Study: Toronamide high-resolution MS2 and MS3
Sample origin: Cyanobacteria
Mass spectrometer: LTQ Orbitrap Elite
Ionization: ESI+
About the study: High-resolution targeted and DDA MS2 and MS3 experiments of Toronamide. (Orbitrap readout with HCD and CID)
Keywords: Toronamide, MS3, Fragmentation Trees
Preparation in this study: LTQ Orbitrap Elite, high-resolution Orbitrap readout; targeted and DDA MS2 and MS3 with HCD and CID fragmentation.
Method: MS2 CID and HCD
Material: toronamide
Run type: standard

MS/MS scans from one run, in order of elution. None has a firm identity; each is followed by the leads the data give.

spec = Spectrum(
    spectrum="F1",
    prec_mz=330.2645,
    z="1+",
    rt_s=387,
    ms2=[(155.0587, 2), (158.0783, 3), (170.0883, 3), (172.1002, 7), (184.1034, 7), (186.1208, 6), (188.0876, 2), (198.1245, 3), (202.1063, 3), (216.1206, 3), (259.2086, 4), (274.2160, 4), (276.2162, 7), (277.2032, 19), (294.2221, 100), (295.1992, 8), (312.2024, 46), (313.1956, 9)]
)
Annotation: Best ion formula, uncertain: C18H36NO4+. A better scan would help confirm this. Much of the strong signal is not assigned to this ion.

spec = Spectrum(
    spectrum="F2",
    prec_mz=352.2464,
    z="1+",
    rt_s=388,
    ms2=[(125.8751, 3), (141.1125, 3), (204.8212, 3), (206.1150, 17, "C10H17NNaO2+"), (207.1350, 4), (210.0273, 3), (210.1102, 27, "C9H17NNaO3+"), (217.0799, 3), (220.1310, 25, "C11H19NNaO2+"), (224.1256, 100, "C10H19NNaO3+"), (279.2370, 3), (282.1603, 27), (284.7903, 4), (291.2183, 3), (295.9292, 3), (320.1844, 3), (322.1118, 4), (334.2354, 45, "C18H33NNaO3+")]
)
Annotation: Ion C18H35NNaO4+, likely [M+Na]+ of C18H35NO4; structure open. This ion alone may not settle the call. (p = 0.75)

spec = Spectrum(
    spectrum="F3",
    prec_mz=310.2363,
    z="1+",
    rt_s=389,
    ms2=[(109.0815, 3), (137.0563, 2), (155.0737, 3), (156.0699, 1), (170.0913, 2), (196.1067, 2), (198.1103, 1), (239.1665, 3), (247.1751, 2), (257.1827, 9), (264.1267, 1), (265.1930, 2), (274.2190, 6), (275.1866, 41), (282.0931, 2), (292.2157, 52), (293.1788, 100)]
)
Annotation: Best ion formula, uncertain: C18H32NO3+. A better scan would help confirm this. Much of the strong signal is not assigned to this ion.

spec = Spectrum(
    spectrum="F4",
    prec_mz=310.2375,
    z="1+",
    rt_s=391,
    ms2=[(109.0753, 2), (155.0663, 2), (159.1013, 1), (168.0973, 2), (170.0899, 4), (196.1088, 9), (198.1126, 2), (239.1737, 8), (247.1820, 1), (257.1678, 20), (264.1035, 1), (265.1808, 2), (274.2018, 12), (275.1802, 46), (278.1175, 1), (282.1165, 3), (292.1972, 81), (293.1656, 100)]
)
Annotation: The ion is C18H32NO3+. A better scan would help confirm this. Much of the strong signal is not assigned to this ion.

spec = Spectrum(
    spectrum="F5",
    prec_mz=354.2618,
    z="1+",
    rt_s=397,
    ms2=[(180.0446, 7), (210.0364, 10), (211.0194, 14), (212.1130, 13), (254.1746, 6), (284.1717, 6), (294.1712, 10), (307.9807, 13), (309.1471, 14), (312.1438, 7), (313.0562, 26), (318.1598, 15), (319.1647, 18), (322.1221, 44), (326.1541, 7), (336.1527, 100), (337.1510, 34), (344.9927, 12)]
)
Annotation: The ion is C18H37NNaO4+. This ion alone may not settle the call. Much of the strong signal is not assigned to this ion.

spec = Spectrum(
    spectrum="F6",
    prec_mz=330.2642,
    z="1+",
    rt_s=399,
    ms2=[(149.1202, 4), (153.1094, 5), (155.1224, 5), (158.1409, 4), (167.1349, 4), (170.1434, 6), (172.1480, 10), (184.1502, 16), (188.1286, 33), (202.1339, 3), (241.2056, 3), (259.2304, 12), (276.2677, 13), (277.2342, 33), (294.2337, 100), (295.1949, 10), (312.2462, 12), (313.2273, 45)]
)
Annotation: Best ion formula, uncertain: C18H36NO4+. Much of the strong signal is not assigned to this ion.

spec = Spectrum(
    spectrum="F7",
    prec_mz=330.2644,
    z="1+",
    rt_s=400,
    ms2=[(81.0697, 39, "C6H9+"), (93.0696, 34, "C7H9+"), (95.0853, 65, "C7H11+"), (107.0854, 36, "C8H11+"), (109.1010, 52, "C8H13+"), (121.1011, 75, "C9H13+"), (125.0960, 74, "C8H13O+"), (135.0804, 33, "C9H11O+"), (137.0961, 30, "C9H13O+"), (139.1118, 47, "C9H15O+"), (149.0963, 37, "C10H13O+"), (153.0911, 49, "C9H13O2+"), (159.1016, 41, "C8H15O3+"), (167.1067, 32, "C10H15O2+"), (173.1172, 30, "C9H17O3+"), (179.1430, 73, "C12H19O+"), (259.2057, 36, "C18H27O+"), (277.2162, 100, "C18H29O2+")]
)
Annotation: Ion C18H36NO4+, likely [M+NH4]+ of C18H32O4; structure open. (p = 0.74)

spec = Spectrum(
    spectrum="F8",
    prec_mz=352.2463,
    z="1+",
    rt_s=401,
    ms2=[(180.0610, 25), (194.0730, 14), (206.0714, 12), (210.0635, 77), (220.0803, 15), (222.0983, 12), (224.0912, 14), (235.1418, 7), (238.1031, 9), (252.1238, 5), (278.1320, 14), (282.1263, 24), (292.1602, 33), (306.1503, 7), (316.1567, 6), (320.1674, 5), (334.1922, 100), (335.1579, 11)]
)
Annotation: The ion is C18H35NNaO4+. This ion alone may not settle the call. Much of the strong signal is not assigned to this ion.
